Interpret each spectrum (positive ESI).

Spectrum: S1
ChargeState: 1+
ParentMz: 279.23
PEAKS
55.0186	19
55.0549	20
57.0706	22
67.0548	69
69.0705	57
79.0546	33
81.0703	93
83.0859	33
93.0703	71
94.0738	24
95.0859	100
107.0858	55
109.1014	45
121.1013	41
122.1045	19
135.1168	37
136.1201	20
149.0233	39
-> Small ions: 83.0859 C6H11+, 79.0546 C6H7+, 69.0705 C5H9+, 67.0548 C5H7+, 57.0706 C4H9+, 55.0549 C4H7+, 55.0186 C3H3O+. tR 6.3 min.

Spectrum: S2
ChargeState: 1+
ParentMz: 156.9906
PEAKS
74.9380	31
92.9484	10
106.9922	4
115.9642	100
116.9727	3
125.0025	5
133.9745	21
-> Likely inorganic or metal-containing ion. (p = 0.80). tR 6.3 min.

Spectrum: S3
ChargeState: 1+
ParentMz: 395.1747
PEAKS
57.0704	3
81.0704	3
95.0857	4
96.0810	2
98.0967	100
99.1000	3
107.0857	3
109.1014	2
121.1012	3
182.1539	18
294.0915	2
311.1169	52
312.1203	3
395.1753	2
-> Small ions: 98.0967 C6H12N+. tR 6.3 min.

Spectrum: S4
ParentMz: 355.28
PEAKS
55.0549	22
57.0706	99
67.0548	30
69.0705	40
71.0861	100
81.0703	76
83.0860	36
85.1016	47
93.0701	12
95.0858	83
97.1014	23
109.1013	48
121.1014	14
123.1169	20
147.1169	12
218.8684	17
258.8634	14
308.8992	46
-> Small ions: 147.1169 C11H15+, 123.1169 C9H15+, 109.1013 C8H13+, 97.1014 C7H13+, 95.0858 C7H11+, 93.0701 C7H9+, 85.1016 C6H13+, 83.0860 C6H11+, 81.0703 C6H9+, 71.0861 C5H11+, 69.0705 C5H9+, 67.0548 C5H7+, 57.0706 C4H9+, 55.0549 C4H7+. tR 6.3 min.

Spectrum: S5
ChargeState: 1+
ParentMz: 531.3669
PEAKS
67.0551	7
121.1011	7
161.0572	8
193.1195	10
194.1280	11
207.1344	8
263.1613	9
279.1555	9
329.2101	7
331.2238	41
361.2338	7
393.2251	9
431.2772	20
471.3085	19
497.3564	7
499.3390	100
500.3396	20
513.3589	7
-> No confident match or formula. tR 6.3 min.

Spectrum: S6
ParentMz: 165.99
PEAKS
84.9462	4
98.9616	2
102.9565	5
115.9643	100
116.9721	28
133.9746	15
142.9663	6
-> Likely inorganic or metal-containing ion. (p = 0.80). tR 6.4 min.

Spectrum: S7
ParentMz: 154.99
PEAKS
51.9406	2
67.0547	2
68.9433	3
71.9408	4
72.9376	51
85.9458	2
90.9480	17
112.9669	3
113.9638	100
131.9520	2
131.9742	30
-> Likely inorganic or metal-containing ion. (p = 0.80). tR 6.4 min.

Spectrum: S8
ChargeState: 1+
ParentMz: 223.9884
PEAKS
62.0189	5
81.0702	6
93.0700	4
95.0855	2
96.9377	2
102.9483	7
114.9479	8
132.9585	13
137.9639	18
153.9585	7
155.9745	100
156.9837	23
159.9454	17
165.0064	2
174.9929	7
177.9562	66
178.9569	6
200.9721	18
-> Likely inorganic or metal-containing ion. (p = 0.80). tR 6.4 min.

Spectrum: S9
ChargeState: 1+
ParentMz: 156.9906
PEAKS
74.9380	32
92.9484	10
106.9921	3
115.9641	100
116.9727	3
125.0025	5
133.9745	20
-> Likely inorganic or metal-containing ion. (p = 0.80). tR 6.4 min.

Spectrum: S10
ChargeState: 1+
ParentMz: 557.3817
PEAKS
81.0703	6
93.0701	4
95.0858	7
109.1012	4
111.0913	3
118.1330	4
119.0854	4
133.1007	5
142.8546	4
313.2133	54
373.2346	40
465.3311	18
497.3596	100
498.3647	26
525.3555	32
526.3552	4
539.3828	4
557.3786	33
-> Small ions: 95.0858 C7H11+, 81.0703 C6H9+. tR 6.4 min.

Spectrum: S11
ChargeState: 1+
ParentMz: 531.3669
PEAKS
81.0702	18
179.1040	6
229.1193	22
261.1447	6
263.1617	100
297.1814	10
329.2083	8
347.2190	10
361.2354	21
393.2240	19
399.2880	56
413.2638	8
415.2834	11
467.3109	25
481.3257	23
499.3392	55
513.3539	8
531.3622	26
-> Small ions: 81.0702 C6H9+. tR 6.4 min.

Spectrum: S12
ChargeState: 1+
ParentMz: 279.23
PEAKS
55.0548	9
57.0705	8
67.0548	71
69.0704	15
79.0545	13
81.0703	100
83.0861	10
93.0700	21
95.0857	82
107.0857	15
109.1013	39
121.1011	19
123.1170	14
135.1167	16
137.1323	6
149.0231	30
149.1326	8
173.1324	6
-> Small ions: 149.1326 C11H17+, 137.1323 C10H17+, 123.1170 C9H15+, 109.1013 C8H13+, 107.0857 C8H11+, 93.0700 C7H9+, 83.0861 C6H11+, 79.0545 C6H7+, 69.0704 C5H9+, 67.0548 C5H7+, 57.0705 C4H9+, 55.0548 C4H7+. tR 6.4 min.

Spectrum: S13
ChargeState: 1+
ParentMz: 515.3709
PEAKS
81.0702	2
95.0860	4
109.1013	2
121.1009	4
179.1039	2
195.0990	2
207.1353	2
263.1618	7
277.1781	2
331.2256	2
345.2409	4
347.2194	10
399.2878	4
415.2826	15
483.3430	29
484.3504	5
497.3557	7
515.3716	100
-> Small ions: 109.1013 C8H13+, 95.0860 C7H11+, 81.0702 C6H9+. tR 6.4 min.

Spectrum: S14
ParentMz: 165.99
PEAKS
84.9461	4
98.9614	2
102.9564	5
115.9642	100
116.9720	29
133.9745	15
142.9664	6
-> Likely inorganic or metal-containing ion. (p = 0.80). tR 6.4 min.

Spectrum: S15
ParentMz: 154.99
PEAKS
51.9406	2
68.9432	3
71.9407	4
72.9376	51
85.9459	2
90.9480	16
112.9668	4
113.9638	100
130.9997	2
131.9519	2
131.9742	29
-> Likely inorganic or metal-containing ion. (p = 0.80). tR 6.4 min.

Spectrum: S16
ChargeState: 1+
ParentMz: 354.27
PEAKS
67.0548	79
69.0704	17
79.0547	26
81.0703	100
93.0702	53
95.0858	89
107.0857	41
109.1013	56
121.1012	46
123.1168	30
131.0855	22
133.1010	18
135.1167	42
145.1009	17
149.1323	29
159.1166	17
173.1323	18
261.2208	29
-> Small ions: 149.1323 C11H17+, 145.1009 C11H13+, 131.0855 C10H11+, 123.1168 C9H15+, 109.1013 C8H13+, 107.0857 C8H11+, 95.0858 C7H11+, 93.0702 C7H9+, 81.0703 C6H9+, 79.0547 C6H7+, 69.0704 C5H9+, 67.0548 C5H7+. tR 6.4 min.

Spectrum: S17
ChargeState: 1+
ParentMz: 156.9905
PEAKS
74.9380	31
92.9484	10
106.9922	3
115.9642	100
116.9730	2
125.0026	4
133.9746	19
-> Likely inorganic or metal-containing ion. (p = 0.80). tR 6.4 min.

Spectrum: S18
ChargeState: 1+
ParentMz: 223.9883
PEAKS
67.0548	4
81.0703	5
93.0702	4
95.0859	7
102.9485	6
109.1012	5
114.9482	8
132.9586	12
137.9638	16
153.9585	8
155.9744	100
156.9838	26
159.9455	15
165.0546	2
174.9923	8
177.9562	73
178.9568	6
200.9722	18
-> Likely inorganic or metal-containing ion. (p = 0.80). tR 6.4 min.

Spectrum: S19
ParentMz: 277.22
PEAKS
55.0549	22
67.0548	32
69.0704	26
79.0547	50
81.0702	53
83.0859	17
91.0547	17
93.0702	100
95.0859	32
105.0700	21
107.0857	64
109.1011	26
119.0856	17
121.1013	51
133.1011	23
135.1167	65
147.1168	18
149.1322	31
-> Small ions: 69.0704 C5H9+, 67.0548 C5H7+, 55.0549 C4H7+. tR 6.4 min.

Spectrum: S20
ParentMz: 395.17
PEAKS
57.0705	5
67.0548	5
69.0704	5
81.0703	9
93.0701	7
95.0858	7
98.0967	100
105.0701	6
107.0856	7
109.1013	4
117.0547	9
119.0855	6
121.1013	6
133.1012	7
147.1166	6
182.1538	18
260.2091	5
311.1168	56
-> Small ions: 147.1166 C11H15+, 119.0855 C9H11+, 117.0547 C5H9O3+, 107.0856 C8H11+, 105.0701 C8H9+, 98.0967 C6H12N+, 95.0858 C7H11+, 93.0701 C7H9+, 81.0703 C6H9+, 67.0548 C5H7+. tR 6.4 min.

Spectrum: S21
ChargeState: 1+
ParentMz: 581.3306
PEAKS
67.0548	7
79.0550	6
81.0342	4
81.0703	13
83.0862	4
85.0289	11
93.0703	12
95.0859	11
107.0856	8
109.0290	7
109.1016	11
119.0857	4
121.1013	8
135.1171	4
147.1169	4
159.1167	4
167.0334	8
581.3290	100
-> Small ions: 159.1167 C12H15+, 147.1169 C11H15+, 119.0857 C9H11+, 109.1016 C8H13+, 109.0290 C6H5O2+, 107.0856 C8H11+, 95.0859 C7H11+, 93.0703 C7H9+, 85.0289 C4H5O2+, 83.0862 C6H11+, 81.0703 C6H9+, 81.0342 C5H5O+, 79.0550 C6H7+, 67.0548 C5H7+. tR 6.5 min.

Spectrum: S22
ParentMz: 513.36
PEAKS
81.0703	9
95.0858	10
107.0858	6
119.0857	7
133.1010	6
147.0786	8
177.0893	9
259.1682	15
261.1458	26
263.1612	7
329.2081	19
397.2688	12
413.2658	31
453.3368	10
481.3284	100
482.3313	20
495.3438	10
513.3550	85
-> Small ions: 119.0857 C9H11+, 107.0858 C8H11+, 95.0858 C7H11+, 81.0703 C6H9+. tR 6.5 min.

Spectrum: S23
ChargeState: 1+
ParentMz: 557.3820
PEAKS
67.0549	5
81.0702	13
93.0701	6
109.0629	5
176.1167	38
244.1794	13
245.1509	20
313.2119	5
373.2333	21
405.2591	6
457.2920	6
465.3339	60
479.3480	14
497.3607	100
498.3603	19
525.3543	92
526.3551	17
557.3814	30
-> Small ions: 93.0701 C7H9+, 81.0702 C6H9+, 67.0549 C5H7+. tR 6.5 min.

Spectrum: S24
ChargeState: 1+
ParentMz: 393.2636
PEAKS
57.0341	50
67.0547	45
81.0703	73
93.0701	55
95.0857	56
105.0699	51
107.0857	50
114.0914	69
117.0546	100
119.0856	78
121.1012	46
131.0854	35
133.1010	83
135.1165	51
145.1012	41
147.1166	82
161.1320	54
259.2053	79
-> Small ions: 161.1320 C12H17+, 147.1166 C11H15+, 145.1012 C11H13+, 131.0854 C10H11+, 119.0856 C9H11+, 117.0546 C5H9O3+, 114.0914 C6H12NO+, 107.0857 C8H11+, 105.0699 C8H9+, 95.0857 C7H11+, 93.0701 C7H9+, 81.0703 C6H9+, 67.0547 C5H7+, 57.0341 C3H5O+. tR 6.5 min.

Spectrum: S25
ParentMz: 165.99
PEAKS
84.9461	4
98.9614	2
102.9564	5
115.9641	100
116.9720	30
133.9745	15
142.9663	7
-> Likely inorganic or metal-containing ion. (p = 0.80). tR 6.5 min.

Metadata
Organism: Euphorbiaceae
Instrument: Q-Exactive Plus
Preparation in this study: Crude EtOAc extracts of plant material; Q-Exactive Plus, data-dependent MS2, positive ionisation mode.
Method: Q-Exactive Plus, ddMS2, positive mode
Setting: New Caledonia
Material: plant crude extract
Extract: ethyl acetate
Title: New Caledonian Euphorbiaceae part1
